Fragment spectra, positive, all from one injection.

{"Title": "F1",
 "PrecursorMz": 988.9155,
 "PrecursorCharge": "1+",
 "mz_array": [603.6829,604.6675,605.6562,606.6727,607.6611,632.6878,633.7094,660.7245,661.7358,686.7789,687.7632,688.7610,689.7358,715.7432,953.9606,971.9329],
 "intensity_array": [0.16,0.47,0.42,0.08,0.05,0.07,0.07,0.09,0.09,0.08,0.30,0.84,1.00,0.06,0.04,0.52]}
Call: Tentative composition C63H120NO6+. What was isolated is the M+2 isotope of that ion. Retention time: 73.1 min.

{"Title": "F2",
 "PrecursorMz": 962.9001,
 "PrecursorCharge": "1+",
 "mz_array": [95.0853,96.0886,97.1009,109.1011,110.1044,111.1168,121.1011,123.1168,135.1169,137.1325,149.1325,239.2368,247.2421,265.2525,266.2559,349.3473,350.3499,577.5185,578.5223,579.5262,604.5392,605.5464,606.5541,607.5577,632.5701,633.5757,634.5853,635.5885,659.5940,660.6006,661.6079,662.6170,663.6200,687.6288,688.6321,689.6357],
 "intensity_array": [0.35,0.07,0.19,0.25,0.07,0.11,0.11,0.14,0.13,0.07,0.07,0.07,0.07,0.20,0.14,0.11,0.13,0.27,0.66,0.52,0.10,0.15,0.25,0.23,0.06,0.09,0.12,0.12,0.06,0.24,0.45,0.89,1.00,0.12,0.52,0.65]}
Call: Tentative composition C61H118NO6+. What was isolated is the M+2 isotope of that ion. Retention time: 73.0 min.

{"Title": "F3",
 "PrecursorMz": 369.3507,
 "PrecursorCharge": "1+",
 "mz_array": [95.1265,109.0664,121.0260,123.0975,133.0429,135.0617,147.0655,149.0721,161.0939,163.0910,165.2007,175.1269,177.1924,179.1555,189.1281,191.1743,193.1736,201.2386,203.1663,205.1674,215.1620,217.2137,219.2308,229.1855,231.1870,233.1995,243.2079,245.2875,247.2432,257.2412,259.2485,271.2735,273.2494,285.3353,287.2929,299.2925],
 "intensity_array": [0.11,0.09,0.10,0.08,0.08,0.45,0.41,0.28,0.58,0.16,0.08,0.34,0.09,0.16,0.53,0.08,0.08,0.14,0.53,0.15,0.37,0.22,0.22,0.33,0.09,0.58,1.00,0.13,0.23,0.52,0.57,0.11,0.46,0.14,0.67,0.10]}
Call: Ion formula C27H45+; adduct and structure open. This scan alone may not settle the call. Some main peaks are unassigned, so the spectrum may be mixed. Retention time: 73.1 min.

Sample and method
Sample origin: Homo sapiens
Mass spectrometer: LTQ Orbitrap Velos
Study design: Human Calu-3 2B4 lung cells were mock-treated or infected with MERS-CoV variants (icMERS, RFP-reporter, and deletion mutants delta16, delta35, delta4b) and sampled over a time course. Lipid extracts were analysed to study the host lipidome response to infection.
Sample: method: lipidomics, positive mode; time: 12 hours; material: Calu-3 2B4 cells; treatment: MERS-CoV expressing RFP infection
Data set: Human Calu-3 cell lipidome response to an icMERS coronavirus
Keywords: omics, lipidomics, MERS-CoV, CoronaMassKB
